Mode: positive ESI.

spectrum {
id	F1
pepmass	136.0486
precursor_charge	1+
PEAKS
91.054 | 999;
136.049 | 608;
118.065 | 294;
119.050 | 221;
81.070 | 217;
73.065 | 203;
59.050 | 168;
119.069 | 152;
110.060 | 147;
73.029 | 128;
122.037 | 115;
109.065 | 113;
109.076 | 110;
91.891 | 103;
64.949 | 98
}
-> Tentative composition C4H7N3NaO+. This ion alone may not settle the call. RT = 0.5 min

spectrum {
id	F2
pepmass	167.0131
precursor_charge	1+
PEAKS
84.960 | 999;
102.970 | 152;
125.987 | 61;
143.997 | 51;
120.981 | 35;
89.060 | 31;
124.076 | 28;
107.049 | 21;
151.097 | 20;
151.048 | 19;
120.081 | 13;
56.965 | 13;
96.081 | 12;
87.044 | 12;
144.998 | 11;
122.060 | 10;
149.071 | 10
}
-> Reads as inorganic or metal-containing ion. RT = 0.5 min

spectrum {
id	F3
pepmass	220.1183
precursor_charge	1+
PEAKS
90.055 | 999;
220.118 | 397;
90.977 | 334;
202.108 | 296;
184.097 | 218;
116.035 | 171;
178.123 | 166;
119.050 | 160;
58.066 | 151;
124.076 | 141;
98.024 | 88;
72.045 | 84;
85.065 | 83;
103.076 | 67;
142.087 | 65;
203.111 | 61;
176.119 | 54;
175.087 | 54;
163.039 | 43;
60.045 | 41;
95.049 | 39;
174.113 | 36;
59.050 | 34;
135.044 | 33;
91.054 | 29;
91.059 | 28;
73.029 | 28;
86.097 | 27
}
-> [M+H]+ of C9H17NO5, probably pantothenic acid, CC(C)(CO)C(O)C(=O)NCCC(=O)O. RT = 0.6 min.
Structure candidates for C9H17NO5 [M+H]+, most likely first: pantothenic acid, CC(C)(CO)C(O)C(=O)NCCC(=O)O (0.86) | not listed (0.14)
Fragment ions: 58.066 C3H8N+ | 60.045 C2H6NO+ | 72.045 C3H6NO+ | 85.065 C5H9O+ | 90.055 C3H8NO2+ | 98.024 C4H4NO2+ | 103.076 C5H11O2+ (piece *C(O)C(C)(C)CO) | 116.035 C4H6NO3+ (piece *C(=O)NCCC(=O)O) | 119.050 C8H7O+ | 124.076 C7H10NO+ loss of C2H8O4 | 142.087 C7H12NO2+ loss of C2H6O3 | 184.097 C9H14NO3+ loss of 2 H2O | 202.108 C9H16NO4+ loss of H2O | 220.118 C9H18NO5+ precursor

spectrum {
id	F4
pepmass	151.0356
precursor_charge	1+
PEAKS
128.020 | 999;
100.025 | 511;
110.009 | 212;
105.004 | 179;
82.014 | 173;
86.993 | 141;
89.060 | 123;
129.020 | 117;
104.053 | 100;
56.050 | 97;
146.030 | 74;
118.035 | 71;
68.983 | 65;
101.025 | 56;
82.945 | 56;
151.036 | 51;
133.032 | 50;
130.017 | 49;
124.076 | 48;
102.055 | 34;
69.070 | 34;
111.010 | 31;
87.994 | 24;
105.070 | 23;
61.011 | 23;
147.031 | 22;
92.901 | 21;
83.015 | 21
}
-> Probably not a sample metabolite as such: magnesium adduct ion, MgC5H7N2O2+. RT = 0.5 min

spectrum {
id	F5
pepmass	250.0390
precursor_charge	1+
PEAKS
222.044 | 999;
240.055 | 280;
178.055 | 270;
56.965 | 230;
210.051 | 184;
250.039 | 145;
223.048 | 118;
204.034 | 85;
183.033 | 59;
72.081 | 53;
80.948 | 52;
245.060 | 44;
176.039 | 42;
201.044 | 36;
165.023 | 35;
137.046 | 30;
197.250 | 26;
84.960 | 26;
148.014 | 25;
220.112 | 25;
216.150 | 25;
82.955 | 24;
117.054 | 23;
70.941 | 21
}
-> Probably not a sample metabolite as such: calcium adduct ion, CaC10H12NO4+. RT = 0.5 min

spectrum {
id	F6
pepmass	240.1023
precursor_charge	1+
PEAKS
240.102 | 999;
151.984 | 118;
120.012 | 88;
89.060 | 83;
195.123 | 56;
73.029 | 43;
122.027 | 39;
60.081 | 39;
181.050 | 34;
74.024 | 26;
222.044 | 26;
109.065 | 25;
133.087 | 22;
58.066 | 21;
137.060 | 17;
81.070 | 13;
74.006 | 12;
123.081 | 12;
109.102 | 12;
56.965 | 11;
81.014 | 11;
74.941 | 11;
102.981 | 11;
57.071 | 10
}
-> Low-mass fragments fit 133.087 C6H13O3+, 89.060 C4H9O2+, 81.070 C6H9+, 74.024 C2H4NO2+, 73.029 C3H5O2+, 60.081 C3H10N+, 58.066 C3H8N+, 57.071 C4H9+. Commonly read as 133.087 (polyethylene glycol unit), 89.060 (polyethylene glycol unit), though other structures fit. No formula scored well. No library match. RT = 0.5 min

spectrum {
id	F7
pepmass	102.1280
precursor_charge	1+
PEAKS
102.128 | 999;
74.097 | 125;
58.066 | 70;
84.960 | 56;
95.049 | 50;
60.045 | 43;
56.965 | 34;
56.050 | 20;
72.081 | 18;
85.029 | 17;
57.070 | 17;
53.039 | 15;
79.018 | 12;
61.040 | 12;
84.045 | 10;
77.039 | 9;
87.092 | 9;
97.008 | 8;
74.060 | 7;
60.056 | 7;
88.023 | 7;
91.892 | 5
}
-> Tentative composition C6H16N+. A better scan would help confirm this. RT = 0.5 min

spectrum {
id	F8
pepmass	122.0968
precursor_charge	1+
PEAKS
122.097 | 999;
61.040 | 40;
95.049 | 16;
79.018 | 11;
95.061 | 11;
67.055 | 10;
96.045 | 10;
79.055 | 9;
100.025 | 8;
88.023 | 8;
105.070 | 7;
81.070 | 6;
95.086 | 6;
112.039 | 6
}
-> Ion formula C8H12N+; adduct and structure open. A better scan would help confirm this. RT = 0.5 min

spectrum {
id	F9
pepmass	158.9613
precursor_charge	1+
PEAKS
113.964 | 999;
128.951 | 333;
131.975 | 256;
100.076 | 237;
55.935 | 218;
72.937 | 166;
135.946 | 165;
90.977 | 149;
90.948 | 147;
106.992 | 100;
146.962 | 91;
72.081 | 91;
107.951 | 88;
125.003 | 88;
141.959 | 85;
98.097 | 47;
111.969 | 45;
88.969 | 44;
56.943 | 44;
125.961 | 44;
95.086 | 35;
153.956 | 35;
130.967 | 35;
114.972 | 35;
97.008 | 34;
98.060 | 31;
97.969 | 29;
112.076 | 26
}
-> Reads as inorganic or metal-containing ion. RT = 0.6 min

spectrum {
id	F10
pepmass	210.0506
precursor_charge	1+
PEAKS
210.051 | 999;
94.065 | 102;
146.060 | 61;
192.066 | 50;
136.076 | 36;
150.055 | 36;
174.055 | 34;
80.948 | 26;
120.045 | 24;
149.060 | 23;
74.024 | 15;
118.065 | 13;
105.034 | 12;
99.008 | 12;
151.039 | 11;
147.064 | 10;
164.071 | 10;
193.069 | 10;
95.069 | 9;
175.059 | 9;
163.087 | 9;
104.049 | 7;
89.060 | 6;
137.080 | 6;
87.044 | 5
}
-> Low-mass fragments fit 104.049 C7H6N+, 99.008 C4H3O3+, 89.060 C4H9O2+, 74.024 C2H4NO2+. No formula scored well. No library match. RT = 0.5 min

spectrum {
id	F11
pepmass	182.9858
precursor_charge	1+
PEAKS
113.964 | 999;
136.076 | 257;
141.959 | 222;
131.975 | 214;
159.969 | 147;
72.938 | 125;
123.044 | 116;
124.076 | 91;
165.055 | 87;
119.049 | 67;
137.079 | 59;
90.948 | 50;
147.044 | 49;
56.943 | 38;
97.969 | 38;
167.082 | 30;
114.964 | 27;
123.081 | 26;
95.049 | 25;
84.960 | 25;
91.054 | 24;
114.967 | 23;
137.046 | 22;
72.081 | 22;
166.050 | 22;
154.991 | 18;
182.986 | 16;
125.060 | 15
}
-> Probably not a sample metabolite as such: iron adduct ion, FeC5H7N2O2+. RT = 0.5 min

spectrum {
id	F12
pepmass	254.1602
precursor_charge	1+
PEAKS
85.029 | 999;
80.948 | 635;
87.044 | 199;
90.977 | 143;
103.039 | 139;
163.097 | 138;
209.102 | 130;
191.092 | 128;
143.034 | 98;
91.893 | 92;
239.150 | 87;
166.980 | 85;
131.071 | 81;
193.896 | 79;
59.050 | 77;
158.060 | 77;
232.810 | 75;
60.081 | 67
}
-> Tentative composition C10H24NO6+. RT = 0.6 min.
Structure candidates for C10H20O6 [M+NH4]+, most likely first: Butyl-a-glucopyranoside, CCCCOC1OC(CO)C(O)C(O)C1O (0.16) | not listed (0.84)
Fragment ions: 59.050 C3H7O+ | 60.081 C3H10N+ | 85.029 C4H5O2+ | 87.044 C4H7O2+ | 103.039 C4H7O3+ | 131.071 C6H11O3+ | 163.097 C7H15O4+ loss of C3H9NO2 | 191.092 C8H15O5+ loss of C2H9NO | 209.102 C8H17O6+ loss of C2H7N

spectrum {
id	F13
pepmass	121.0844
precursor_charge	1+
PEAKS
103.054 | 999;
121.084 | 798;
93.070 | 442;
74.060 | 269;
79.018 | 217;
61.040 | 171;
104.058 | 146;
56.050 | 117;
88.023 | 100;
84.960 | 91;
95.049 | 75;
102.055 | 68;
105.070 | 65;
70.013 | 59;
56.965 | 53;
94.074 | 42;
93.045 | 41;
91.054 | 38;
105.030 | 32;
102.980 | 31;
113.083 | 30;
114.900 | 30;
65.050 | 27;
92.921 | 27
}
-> Ion formula C8H10N+; adduct and structure open. What was isolated is the M+1 isotope of that ion. RT = 0.6 min

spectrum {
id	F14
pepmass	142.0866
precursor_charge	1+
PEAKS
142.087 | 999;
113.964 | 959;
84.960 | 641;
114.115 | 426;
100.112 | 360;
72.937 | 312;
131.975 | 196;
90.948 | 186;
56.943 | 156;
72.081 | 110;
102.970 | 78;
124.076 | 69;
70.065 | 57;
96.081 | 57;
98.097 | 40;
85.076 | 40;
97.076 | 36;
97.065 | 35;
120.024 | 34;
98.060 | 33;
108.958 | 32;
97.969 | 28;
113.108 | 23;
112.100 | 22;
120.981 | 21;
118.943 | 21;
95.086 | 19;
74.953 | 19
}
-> Tentative composition C7H12NO2+. A better scan would help confirm this. Much of the strong signal is not assigned to this ion. RT = 0.5 min

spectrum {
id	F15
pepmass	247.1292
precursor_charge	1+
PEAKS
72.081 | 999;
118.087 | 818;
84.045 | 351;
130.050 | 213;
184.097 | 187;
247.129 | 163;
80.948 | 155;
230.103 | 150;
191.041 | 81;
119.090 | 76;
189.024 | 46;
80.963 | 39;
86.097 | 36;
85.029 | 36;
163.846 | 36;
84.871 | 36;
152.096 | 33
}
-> Tentatively gamma-glutamylvaline, CC(C)C(NC(=O)CCC(N)C(=O)O)C(=O)O (C10H18N2O5, [M+H]+). Class: Carboxylic acids and derivatives. RT = 0.5 min.
Structure candidates for C10H18N2O5 [M+H]+, most likely first: gamma-glutamylvaline, CC(C)C(NC(=O)CCC(N)C(=O)O)C(=O)O (0.69) | 2-amino-5-[[(1S)-1-carboxybutyl]amino]-5-oxopentanoic acid, CCCC(NC(=O)CCC(N)C(=O)O)C(=O)O (0.04) | not listed (0.27)
Fragment ions: 72.081 C4H10N+ | 84.045 C4H6NO+ | 118.087 C5H12NO2+ | 130.050 C5H8NO3+ | 184.097 C9H14NO3+ loss of CH5NO2 | 230.103 C10H16NO5+ loss of NH3 | 247.129 C10H19N2O5+ precursor

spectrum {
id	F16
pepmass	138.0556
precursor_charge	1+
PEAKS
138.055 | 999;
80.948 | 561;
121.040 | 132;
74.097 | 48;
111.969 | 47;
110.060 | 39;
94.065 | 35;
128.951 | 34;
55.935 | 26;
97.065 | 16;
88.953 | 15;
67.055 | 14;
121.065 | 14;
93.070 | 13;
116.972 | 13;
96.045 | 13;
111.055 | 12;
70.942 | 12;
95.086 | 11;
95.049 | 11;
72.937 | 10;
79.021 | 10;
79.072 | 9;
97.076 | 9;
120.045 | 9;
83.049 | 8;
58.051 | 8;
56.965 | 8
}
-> Tentative composition C7H8NO2+. RT = 0.5 min

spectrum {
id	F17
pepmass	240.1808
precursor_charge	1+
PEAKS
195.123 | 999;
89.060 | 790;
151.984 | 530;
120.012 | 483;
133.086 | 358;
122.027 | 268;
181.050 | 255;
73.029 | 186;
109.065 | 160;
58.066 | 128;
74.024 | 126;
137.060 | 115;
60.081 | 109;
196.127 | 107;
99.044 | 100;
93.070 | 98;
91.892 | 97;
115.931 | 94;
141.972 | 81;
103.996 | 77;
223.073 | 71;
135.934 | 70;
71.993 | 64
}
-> Tentative composition C10H26NO5+. RT = 0.6 min.
Structure candidates for C10H22O5 [M+NH4]+, most likely first: 3,6,9,12-Tetraoxatetradecan-1-ol, CCOCCOCCOCCOCCO (0.41) | not listed (0.59)
Fragment ions: 73.029 C3H5O2+ | 89.060 C4H9O2+ | 93.070 C7H9+ | 99.044 C5H7O2+ | 109.065 C7H9O+ | 195.123 C8H19O5+ loss of C2H7N

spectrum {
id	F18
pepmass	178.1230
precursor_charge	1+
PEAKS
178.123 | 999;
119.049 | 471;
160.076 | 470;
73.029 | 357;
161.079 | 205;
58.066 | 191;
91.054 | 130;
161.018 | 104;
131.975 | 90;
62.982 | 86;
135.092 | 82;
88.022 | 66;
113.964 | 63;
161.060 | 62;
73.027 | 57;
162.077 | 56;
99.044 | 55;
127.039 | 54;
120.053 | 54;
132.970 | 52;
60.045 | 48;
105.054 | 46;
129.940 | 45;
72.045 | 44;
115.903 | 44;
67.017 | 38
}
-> Ion formula C11H16NO+; adduct and structure open. A better scan would help confirm this. RT = 0.5 min

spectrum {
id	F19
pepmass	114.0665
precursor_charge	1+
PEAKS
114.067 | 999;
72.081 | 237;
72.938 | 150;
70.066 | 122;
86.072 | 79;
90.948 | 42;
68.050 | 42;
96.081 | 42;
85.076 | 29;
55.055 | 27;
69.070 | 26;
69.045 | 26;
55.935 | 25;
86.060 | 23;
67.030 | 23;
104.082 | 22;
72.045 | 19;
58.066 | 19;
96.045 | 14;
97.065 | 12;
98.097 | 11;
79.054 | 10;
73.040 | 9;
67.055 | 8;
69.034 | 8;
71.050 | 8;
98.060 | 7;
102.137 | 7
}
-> Tentative composition C4H8N3O+. RT = 0.6 min

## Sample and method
Organism: Homo sapiens
Acquired on: Q Exactive
Material: serum
Data set: U19 T1000 Serum Untargeted Metabolomics
Tags: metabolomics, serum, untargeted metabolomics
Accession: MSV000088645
